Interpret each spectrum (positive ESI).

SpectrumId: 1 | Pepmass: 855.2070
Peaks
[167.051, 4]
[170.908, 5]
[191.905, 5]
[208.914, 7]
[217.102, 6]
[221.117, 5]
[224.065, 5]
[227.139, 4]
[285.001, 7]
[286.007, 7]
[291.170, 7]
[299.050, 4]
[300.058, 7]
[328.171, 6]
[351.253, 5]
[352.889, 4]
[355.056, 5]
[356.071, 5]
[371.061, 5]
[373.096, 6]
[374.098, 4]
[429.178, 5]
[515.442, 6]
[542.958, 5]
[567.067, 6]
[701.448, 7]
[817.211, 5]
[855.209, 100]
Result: Best ion formula, uncertain: C42H40NaO18+. A better scan would help confirm this. Observed at 556 s.

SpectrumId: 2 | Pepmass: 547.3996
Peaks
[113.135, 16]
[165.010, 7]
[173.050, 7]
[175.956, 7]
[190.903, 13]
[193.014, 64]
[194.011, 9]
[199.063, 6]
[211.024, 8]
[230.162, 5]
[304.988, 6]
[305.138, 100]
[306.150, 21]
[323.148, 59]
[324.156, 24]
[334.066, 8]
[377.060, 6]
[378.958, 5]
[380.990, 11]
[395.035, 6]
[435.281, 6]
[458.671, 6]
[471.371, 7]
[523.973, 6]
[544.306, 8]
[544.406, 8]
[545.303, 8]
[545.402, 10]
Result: Fragments: 323.148 C17H23O6+, 305.138 C17H21O5+, 211.024 C9H7O6+. Ion C33H55O6+, likely [M+H]+ of C33H54O6; structure open. (p = 0.86). Observed at 576 s.
Possible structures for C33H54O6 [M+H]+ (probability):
Tris(2-ethylhexyl)trimellitate, CCCCC(CC)COC(=O)c1ccc(C(=O)OCC(CC)CCCC)c(C(=O)OCC(CC)CCCC)c1, p=23%
trioctyl benzene-1,2,4-tricarboxylate, CCCCCCCCOC(=O)c1ccc(C(=O)OCCCCCCCC)c(C(=O)OCCCCCCCC)c1, p=20%
tris(2-methylheptyl) benzene-1,2,4-tricarboxylate, CCCCCC(C)COC(=O)c1ccc(C(=O)OCC(C)CCCCC)c(C(=O)OCC(C)CCCCC)c1, p=9%
something else, p=48%

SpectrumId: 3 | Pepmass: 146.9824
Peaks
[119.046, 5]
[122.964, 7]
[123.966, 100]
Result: Reads as inorganic or metal-containing ion. A better scan would help confirm this. (p = 0.63). Observed at 583 s.

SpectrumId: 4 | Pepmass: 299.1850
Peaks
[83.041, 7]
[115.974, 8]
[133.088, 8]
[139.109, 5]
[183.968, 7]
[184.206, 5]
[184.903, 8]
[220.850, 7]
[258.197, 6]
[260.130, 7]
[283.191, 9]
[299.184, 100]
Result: Best ion formula, uncertain: C16H27O5+. A better scan would help confirm this. Observed at 588 s.

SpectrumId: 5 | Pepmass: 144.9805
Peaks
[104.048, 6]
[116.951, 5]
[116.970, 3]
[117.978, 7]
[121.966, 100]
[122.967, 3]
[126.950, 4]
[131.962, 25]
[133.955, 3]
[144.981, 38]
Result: Reads as inorganic or metal-containing ion. (p = 0.80). Observed at 589 s.

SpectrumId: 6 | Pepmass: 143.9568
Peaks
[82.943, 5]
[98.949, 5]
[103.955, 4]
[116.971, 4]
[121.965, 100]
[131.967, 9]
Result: Reads as inorganic or metal-containing ion. A better scan would help confirm this. (p = 0.78). Observed at 594 s.

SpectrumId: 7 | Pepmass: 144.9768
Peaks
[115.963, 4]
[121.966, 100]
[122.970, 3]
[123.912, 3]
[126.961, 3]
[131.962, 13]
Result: Reads as inorganic or metal-containing ion. (p = 0.80). Observed at 595 s.

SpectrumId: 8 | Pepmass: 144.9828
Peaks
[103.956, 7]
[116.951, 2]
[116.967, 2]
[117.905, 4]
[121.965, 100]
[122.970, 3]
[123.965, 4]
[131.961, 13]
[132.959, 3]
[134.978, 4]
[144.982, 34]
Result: Reads as inorganic or metal-containing ion. (p = 0.80). Observed at 597 s.
